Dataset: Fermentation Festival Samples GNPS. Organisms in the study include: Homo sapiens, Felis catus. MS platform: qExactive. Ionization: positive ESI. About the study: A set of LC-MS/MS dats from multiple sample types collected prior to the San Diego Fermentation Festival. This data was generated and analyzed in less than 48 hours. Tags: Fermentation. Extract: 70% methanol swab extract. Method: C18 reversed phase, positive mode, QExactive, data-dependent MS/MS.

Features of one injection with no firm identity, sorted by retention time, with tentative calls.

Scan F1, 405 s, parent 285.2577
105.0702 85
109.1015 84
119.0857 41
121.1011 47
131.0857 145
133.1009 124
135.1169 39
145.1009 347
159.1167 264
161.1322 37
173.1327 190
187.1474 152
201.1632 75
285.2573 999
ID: Fragments with one fitting formula: 173.1327 C13H17+, 161.1322 C12H17+, 159.1167 C12H15+, 145.1009 C11H13+, 135.1169 C10H15+, 133.1009 C10H13+, 131.0857 C10H11+, 119.0857 C9H11+, 109.1015 C8H13+, 105.0702 C8H9+.

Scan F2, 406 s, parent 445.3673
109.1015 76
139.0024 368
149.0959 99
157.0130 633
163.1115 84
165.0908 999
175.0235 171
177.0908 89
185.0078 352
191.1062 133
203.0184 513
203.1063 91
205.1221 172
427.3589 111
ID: Fragments with one fitting formula: 163.1115 C11H15O+, 149.0959 C10H13O+, 109.1015 C8H13+.

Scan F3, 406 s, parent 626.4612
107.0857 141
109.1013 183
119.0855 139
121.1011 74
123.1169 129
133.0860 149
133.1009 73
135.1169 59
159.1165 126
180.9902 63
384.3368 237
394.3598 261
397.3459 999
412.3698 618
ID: Fragments with one fitting formula: 159.1165 C12H15+, 135.1169 C10H15+, 133.1009 C10H13+, 133.0860 C6H13O3+, 123.1169 C9H15+, 119.0855 C9H11+, 109.1013 C8H13+, 107.0857 C8H11+.
